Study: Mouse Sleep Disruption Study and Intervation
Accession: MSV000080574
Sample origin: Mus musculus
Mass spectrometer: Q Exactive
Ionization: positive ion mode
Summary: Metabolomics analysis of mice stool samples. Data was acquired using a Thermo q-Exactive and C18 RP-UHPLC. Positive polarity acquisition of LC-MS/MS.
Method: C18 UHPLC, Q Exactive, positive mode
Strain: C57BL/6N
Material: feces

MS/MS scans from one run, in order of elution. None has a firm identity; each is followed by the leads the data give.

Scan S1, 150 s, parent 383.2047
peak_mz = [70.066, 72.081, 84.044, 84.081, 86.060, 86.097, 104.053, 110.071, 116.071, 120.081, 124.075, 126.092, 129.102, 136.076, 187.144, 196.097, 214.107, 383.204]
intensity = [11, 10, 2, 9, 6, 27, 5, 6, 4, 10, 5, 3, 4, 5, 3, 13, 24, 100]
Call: By mass alone: 126.092 C7H12NO+, 120.081 C8H10N+, 116.071 C5H10NO2+, 110.071 C5H8N3+, 86.097 C5H12N+, 86.060 C4H8NO+, 84.081 C5H10N+, 84.044 C4H6NO+, 72.081 C4H10N+, 70.066 C4H8N+. Possible markers: 120.081 (phenylalanine immonium), 110.071 (histidine immonium), 86.097 (leucine or isoleucine immonium). Tentative formulas, best first: C16H27N6O5+ (96% of fragment height). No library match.

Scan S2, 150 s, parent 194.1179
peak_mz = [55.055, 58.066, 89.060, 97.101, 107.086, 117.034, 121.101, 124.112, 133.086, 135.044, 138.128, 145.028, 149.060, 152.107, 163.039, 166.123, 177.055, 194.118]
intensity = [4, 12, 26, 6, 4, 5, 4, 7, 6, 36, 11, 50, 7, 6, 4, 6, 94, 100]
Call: Best ion formula, uncertain: C11H16NO2+.

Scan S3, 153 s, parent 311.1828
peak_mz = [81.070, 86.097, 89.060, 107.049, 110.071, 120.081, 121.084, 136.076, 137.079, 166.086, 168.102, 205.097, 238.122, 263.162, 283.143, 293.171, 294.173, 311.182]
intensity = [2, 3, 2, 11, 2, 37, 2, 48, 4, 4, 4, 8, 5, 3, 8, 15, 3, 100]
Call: Losses from the precursor: H2O to 293.171. By mass alone: 136.076 C8H10NO+, 120.081 C8H10N+, 107.049 C7H7O+, 86.097 C5H12N+. Possible markers: 136.076 (tyrosine immonium), 120.081 (phenylalanine immonium). No confident formula. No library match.
